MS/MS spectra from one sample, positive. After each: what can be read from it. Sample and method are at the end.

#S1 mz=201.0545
low (≤ 4 %):
190.073 / 189.049 / 185.027 / 174.061 / 173.063 / 172.045 / 159.971 / 159.140 / 159.041 / 155.048 / 146.072 / 145.057 / 144.053 / 143.020 / 141.957 / 138.026 / 131.046 / 127.036 / 119.001 / 116.058 / 105.037 / 103.044 / 91.045
mid (4–15 %):
143.048 [C10H7O+]
high (15–50 %):
171.044 [C11H7O2+] / 115.054 [C9H7+]
top (> 50 %):
201.054 [C12H9O3+ (precursor)]
Interpretation: Ion C12H9O3+, likely [M+H]+ of C12H8O3; structure open. This scan alone may not settle the call. Elutes at 393 s.
Chance of each structure: benzo[g][1,3]benzodioxole-7-carbaldehyde, O=Cc1ccc2c3c(ccc2c1)OCO3 as [M+H]+ 7% | 8H-pyrano[3,2-g]chromen-2-one, O=c1ccc2cc3c(cc2o1)OCC=C3 as [M+H]+ 6% | benzo[g][1,3]benzodioxole-8-carbaldehyde, O=Cc1ccc2ccc3c(c2c1)OCO3 as [M+H]+ 5% | Piperic Acid, O=C(O)C=CC=Cc1ccc2c(c1)OCO2 as [M+H-H2O]+ 4% | other 78%

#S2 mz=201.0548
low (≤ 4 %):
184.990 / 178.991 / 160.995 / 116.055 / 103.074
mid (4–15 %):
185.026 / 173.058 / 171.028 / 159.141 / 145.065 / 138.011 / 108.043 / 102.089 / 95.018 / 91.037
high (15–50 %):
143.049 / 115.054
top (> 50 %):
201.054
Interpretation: Tentative composition C12H9O3+. Possibly formed in the source. Elutes at 394 s.

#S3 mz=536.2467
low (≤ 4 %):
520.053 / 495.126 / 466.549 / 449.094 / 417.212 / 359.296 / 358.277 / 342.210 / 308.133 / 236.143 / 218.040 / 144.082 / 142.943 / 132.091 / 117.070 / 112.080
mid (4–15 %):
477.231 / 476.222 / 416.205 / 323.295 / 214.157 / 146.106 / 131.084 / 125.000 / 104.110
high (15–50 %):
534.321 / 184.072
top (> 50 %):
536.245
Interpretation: Fragments with one fitting formula: 117.070 C9H9+. No confident formula. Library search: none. Elutes at 401 s.

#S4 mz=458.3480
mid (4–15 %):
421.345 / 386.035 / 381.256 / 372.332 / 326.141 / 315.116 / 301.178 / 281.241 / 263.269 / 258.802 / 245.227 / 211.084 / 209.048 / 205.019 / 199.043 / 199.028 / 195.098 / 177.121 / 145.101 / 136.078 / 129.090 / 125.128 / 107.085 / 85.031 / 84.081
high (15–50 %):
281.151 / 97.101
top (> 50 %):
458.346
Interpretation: Composition C25H48NO6+; not identified further. This scan alone may not settle the call. Elutes at 404 s.

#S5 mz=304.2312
low (≤ 4 %):
290.208 / 192.182 / 153.129 / 149.134 / 125.127
mid (4–15 %):
304.228 [C16H34NO2S+ (precursor)] / 289.205 / 288.203 / 227.198 / 210.191 / 199.149 / 191.173 / 143.106 / 139.113 [C9H15O+] / 125.094 / 121.105 / 111.119 / 111.081 [C7H11O+] / 109.100 / 107.088 / 97.103 / 95.086 [C7H11+] / 93.068 / 85.100 [C6H13+] / 83.086 [C6H11+]
high (15–50 %):
209.191 [C14H25O+] / 135.116
top (> 50 %):
287.204 [C16H31O2S+]
Interpretation: Tentative composition C16H34NO2S+. This scan alone may not settle the call. Elutes at 397 s.

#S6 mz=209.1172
low (≤ 4 %):
191.000 / 187.081 / 184.992 / 167.019 / 163.111 [C11H15O+] / 154.056 / 153.081 / 147.111 / 145.101 [C11H13+] / 140.043 / 136.051 / 132.966 / 123.045 [C7H7O2+] / 109.089 / 109.066 [C7H9O+] / 107.049 [C7H7O+]
mid (4–15 %):
139.038
high (15–50 %):
153.054 [C8H9O3+] / 135.043 [C8H7O2+]
top (> 50 %):
209.118 [C12H17O3+ (precursor)]
Interpretation: Composition C12H17O3+; not identified further. This scan alone may not settle the call. Elutes at 383 s.

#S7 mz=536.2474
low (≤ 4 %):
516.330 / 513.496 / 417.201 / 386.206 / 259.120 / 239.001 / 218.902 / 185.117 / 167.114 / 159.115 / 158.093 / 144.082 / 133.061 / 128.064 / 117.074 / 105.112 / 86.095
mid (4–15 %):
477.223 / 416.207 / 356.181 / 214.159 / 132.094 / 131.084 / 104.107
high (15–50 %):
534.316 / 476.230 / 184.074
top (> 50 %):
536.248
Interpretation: Fragments with one fitting formula: 104.107 C5H14NO+. No confident formula. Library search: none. Elutes at 399 s.

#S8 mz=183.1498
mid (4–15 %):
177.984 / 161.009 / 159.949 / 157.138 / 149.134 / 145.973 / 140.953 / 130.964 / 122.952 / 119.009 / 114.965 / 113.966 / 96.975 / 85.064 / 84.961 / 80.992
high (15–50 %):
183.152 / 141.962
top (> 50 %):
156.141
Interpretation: Tentative composition C10H19N2O+. This scan alone may not settle the call. Some main peaks are unassigned, so the spectrum may be mixed. Elutes at 403 s.

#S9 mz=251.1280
low (≤ 4 %):
208.936 / 191.111 / 152.109 / 147.079 / 139.109 / 139.037 / 135.082 / 135.047 / 121.032
mid (4–15 %):
210.121 / 153.053
top (> 50 %):
209.117 [C12H17O3+]
Interpretation: Ion C14H19O4+, likely [M+H]+ of C14H18O4; structure open. This scan alone may not settle the call. Elutes at 384 s.

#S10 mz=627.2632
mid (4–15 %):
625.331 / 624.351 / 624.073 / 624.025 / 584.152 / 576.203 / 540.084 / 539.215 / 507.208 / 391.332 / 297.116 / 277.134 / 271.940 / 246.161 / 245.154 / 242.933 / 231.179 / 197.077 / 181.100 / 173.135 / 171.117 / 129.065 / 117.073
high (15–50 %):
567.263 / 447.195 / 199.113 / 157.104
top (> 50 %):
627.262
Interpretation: Tentative composition C28H44NaO14+. This scan alone may not settle the call. Elutes at 405 s.

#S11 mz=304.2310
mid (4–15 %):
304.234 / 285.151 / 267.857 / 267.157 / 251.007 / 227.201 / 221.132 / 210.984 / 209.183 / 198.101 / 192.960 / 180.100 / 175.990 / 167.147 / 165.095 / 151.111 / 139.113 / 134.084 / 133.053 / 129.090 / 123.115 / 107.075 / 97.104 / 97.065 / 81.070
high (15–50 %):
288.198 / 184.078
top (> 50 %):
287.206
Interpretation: Tentative composition C16H34NO2S+. This scan alone may not settle the call. Elutes at 400 s.

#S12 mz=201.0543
low (≤ 4 %):
185.190 / 175.066 / 172.043 / 161.062 / 160.046 / 159.047 / 155.068 / 154.998 / 147.121 / 145.074 / 144.054 / 139.852 / 135.039 / 117.066 / 116.850 / 115.023 / 103.041 / 90.915
mid (4–15 %):
173.056 / 171.044 [C11H7O2+]
high (15–50 %):
143.049 [C10H7O+] / 115.054 [C9H7+]
top (> 50 %):
201.054 [C12H9O3+ (precursor)]
Interpretation: Ion C12H9O3+, likely [M+H]+ of C12H8O3; structure open. This scan alone may not settle the call. Elutes at 388 s.
Chance of each structure: benzo[g][1,3]benzodioxole-7-carbaldehyde, O=Cc1ccc2c3c(ccc2c1)OCO3 as [M+H]+ 7% | 8H-pyrano[3,2-g]chromen-2-one, O=c1ccc2cc3c(cc2o1)OCC=C3 as [M+H]+ 6% | benzo[g][1,3]benzodioxole-8-carbaldehyde, O=Cc1ccc2ccc3c(c2c1)OCO3 as [M+H]+ 5% | Piperic Acid, O=C(O)C=CC=Cc1ccc2c(c1)OCO2 as [M+H-H2O]+ 4% | other 78%

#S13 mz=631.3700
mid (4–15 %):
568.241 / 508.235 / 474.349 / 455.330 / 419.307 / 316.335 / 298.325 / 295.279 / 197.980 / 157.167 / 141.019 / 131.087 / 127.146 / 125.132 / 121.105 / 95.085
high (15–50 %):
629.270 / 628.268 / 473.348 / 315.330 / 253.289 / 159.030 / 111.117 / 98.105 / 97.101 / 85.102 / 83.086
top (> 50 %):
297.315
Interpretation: Fragments with one fitting formula: 141.019 C6H5O4+, 125.132 C9H17+, 111.117 C8H15+, 83.086 C6H11+. No confident formula. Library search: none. Elutes at 402 s.

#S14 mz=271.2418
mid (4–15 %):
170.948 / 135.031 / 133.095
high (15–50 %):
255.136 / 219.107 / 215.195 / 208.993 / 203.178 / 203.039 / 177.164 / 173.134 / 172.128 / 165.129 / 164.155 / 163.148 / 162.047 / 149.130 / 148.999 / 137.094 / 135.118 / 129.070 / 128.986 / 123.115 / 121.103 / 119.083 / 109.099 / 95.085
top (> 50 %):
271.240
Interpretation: Fragments with one fitting formula: 163.148 C12H19+, 129.070 C10H9+. No confident formula. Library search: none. Elutes at 394 s.

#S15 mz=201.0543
low (≤ 4 %):
194.973 / 187.007 / 186.027 / 174.064 / 161.052 / 160.022 / 158.969 / 155.060 / 153.121 / 145.063 / 117.067 / 116.918 / 116.057 / 109.100 / 103.053
mid (4–15 %):
173.060 [C11H9O2+] / 159.045 [C10H7O2+]
high (15–50 %):
171.045 [C11H7O2+] / 143.049 [C10H7O+] / 115.054 [C9H7+]
top (> 50 %):
201.055 [C12H9O3+ (precursor)]
Interpretation: Ion C12H9O3+, likely [M+H]+ of C12H8O3; structure open. This scan alone may not settle the call. Elutes at 390 s.
Chance of each structure: benzo[g][1,3]benzodioxole-7-carbaldehyde, O=Cc1ccc2c3c(ccc2c1)OCO3 as [M+H]+ 7% | 8H-pyrano[3,2-g]chromen-2-one, O=c1ccc2cc3c(cc2o1)OCC=C3 as [M+H]+ 6% | benzo[g][1,3]benzodioxole-8-carbaldehyde, O=Cc1ccc2ccc3c(c2c1)OCO3 as [M+H]+ 5% | Piperic Acid, O=C(O)C=CC=Cc1ccc2c(c1)OCO2 as [M+H-H2O]+ 4% | other 78%

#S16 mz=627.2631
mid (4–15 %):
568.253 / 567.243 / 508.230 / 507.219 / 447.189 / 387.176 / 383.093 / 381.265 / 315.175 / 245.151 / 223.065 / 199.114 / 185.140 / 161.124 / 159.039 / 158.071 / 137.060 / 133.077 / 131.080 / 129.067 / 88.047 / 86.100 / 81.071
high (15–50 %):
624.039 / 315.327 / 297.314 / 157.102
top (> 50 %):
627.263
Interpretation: Tentative composition C28H44NaO14+. This scan alone may not settle the call. Elutes at 404 s.

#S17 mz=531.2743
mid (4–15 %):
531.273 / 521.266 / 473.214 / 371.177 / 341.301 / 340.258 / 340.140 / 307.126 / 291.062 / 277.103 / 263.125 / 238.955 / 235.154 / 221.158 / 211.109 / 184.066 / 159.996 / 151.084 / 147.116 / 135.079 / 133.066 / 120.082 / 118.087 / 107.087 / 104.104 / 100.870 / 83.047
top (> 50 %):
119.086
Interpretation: Fragments with one fitting formula: 119.086 C9H11+, 118.087 C5H12NO2+. No confident formula. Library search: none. Elutes at 413 s.

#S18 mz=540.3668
low (≤ 4 %):
537.282 / 498.987 / 440.184 / 367.279 / 366.307 / 363.093 / 327.284 / 258.114 / 185.072 / 159.115 / 105.108 / 86.095 / 79.056
mid (4–15 %):
523.361 / 522.357 [C26H53NO7P+] / 339.290 [C21H39O3+] / 199.035 / 124.999 [C2H6O4P+]
high (15–50 %):
104.107 [C5H14NO+]
top (> 50 %):
540.369 [C26H55NO8P+ (precursor)] / 184.073 [C5H15NO4P+]
Interpretation: A weak lead: LPC 18:0;O, C26H54NO8P, [M+H]+. This scan alone may not settle the call. Elutes at 396 s.

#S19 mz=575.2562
mid (4–15 %):
448.203 / 442.225 / 428.986 / 423.213 [C30H28FO+] / 406.176 / 380.165 / 363.159 / 362.152 / 344.113 [C18H18NO6+] / 302.132 / 293.158 / 292.144 / 286.146 [C14H21FNO4+] / 276.120 / 274.100 / 264.082 / 251.106 / 249.092 / 244.247 / 209.077 / 198.071 [C13H9FN+]
high (15–50 %):
467.205 / 441.226 / 422.216 [C29H27FN2+•]
top (> 50 %):
575.258 [C33H36FN2O6+ (precursor)] / 466.204 [C27H29FNO5+] / 440.223 / 250.102
Interpretation: Tentatively CC(C)c1c(C(=O)Nc2cccc(O)c2)c(-c2ccccc2)c(-c2ccc(F)cc2)n1CCC(O)CC(O)CC(=O)O or a related isomer (C33H35FN2O6, [M+H]+). Class: Pyrroles. Elutes at 408 s.
Chance of each structure for C33H35FN2O6 [M+H]+: ortho-Hydroxyatorvastatin, CC(C)c1c(C(=O)Nc2ccccc2O)c(-c2ccccc2)c(-c2ccc(F)cc2)n1CCC(O)CC(O)CC(=O)O 22% | para-Hydroxyatorvastatin, CC(C)c1c(C(=O)Nc2ccc(O)cc2)c(-c2ccccc2)c(-c2ccc(F)cc2)n1CCC(O)CC(O)CC(=O)O 13% | CC(C)c1c(C(=O)Nc2cccc(O)c2)c(-c2ccccc2)c(-c2ccc(F)cc2)n1CCC(O)CC(O)CC(=O)O 4% | other 61%

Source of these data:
Organism: Homo sapiens
Acquired on: maXis 4G
Preparation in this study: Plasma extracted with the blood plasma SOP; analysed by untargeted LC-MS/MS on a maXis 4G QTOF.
Clinical group: healthy
Material: blood plasma
Study: Nobel twin study blood plasma
